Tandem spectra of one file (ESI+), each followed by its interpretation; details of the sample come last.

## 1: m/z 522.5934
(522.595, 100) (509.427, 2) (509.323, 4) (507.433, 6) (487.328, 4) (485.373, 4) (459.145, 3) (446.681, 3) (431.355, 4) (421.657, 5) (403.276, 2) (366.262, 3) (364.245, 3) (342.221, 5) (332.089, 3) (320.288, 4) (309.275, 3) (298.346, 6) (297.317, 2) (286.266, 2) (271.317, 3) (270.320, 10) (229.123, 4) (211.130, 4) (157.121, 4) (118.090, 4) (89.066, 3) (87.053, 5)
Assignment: Best ion formula, uncertain: C36H76N+. This scan alone may not settle the call. RT 7.8 min.

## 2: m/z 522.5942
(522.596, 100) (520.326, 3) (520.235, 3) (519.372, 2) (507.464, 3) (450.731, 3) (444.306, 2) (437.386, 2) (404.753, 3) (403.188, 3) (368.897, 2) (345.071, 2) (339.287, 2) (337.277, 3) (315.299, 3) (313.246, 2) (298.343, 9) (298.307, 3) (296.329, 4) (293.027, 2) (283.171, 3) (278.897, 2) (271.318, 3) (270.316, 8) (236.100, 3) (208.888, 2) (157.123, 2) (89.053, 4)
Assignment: Best ion formula, uncertain: C36H76N+. This scan alone may not settle the call. RT 7.9 min.

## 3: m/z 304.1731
(288.162, 11) (279.908, 12) (263.891, 15) (261.900, 5) (256.906, 10) (251.907, 10) (248.040, 11) (238.886, 13) (212.237, 10) (183.107, 14) (171.092, 10) (114.065, 9) (113.060, 100)[C6H9O2+ (C8H17NO4 lost)]
Assignment: Best ion formula, uncertain: C14H26NO6+. This scan alone may not settle the call. RT 7.9 min.
Candidates for C14H22O6 [M+NH4]+, with the chance of each: C=C(C)C(=O)OCCOCCOCCOC(=O)C(=C)C (0.31) | CC=CC(=O)OCCOCCOCCOC(=O)C=CC (0.03) | other (0.66)

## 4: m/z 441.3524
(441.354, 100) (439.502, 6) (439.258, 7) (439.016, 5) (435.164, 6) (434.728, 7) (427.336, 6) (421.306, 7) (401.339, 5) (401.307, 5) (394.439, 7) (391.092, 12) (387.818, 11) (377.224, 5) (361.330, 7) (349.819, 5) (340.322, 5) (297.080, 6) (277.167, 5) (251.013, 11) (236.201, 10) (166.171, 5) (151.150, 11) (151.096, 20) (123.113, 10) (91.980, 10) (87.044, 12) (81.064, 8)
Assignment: Fragments with one fitting formula: 151.150 C11H19+, 87.044 C4H7O2+. RT 7.9 min.

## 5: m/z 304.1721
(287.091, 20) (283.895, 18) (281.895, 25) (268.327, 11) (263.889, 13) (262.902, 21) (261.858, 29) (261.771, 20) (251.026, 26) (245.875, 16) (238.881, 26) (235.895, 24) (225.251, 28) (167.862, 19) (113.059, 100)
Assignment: Best ion formula, uncertain: C14H26NO6+. This scan alone may not settle the call. Much of the strong signal is not assigned to this ion. RT 7.9 min.

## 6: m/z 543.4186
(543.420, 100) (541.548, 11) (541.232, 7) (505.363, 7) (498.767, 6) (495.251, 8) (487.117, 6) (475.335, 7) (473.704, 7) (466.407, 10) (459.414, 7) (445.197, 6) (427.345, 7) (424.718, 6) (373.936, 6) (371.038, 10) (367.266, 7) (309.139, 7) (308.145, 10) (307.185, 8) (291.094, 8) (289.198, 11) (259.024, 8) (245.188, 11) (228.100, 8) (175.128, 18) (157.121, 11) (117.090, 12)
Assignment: Formula candidates: C30H59N2O4S+, score 0.11. RT 8.1 min.

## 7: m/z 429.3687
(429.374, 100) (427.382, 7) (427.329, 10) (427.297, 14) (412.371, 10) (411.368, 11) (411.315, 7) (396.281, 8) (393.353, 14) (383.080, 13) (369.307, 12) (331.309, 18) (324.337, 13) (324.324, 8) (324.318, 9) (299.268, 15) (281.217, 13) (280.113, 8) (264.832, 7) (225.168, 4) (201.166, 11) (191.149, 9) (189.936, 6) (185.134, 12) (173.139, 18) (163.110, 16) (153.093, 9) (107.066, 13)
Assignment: Best ion formula, uncertain: C29H49O2+. This scan alone may not settle the call. RT 8.6 min.

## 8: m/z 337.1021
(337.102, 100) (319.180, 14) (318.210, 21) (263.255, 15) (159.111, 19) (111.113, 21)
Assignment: Best ion formula, uncertain: C18H18NaO5+. This ion alone may not settle the call. RT 9.0 min.

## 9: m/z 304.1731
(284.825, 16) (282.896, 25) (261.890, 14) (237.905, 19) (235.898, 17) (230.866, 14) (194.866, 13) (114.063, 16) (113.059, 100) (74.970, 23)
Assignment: Best ion formula, uncertain: C14H26NO6+. This scan alone may not settle the call. Much of the strong signal is not assigned to this ion. RT 9.3 min.

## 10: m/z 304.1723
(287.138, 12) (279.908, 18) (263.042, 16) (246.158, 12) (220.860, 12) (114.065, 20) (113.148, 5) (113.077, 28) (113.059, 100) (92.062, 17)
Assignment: Best ion formula, uncertain: C14H26NO6+. This scan alone may not settle the call. RT 9.4 min.

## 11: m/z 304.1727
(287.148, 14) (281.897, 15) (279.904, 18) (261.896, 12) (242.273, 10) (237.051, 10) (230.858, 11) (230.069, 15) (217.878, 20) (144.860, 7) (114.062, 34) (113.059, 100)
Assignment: Best ion formula, uncertain: C14H26NO6+. This scan alone may not settle the call. Much of the strong signal is not assigned to this ion. RT 9.4 min.

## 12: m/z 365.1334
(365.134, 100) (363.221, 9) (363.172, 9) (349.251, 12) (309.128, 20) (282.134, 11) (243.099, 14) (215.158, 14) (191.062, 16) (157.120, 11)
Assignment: Best ion formula, uncertain: C20H22NaO5+. This ion alone may not settle the call. RT 9.5 min.

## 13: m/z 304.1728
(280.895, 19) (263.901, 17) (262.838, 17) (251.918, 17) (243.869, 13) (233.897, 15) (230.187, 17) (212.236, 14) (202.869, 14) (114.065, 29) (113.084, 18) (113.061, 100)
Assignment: Best ion formula, uncertain: C14H26NO6+. This scan alone may not settle the call. RT 9.5 min.

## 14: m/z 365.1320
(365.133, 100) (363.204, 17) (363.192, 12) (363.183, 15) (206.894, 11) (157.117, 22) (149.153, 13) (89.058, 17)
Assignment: Best ion formula, uncertain: C20H22NaO5+. This ion alone may not settle the call. RT 9.5 min.

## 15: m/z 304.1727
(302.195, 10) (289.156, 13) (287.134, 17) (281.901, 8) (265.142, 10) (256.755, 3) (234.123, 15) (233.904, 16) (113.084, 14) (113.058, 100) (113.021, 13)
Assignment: Ion formula C14H26NO6+; adduct and structure open. This scan alone may not settle the call. Much of the strong signal is not assigned to this ion. RT 9.6 min.

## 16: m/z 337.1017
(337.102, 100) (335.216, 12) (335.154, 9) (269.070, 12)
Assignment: Best ion formula, uncertain: C18H18NaO5+. This ion alone may not settle the call. RT 9.6 min.

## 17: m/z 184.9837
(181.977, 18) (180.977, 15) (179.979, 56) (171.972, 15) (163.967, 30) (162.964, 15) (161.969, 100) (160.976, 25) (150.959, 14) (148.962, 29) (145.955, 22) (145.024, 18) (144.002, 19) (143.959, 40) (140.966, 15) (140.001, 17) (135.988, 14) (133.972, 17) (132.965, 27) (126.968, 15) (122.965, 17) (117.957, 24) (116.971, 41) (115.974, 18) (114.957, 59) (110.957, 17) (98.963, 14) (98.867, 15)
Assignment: Likely inorganic or metal-containing ion. This scan alone may not settle the call. RT 10.0 min.

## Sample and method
Species: Homo sapiens
MS platform: maXis
This injection: method: reverse phase C18, positive ESI, Maxis Impact II; clinical group: healthy; material: skin swab, armpit; time: Week 3
Title: Lululemon clothes study
Tags: clothes, beauty
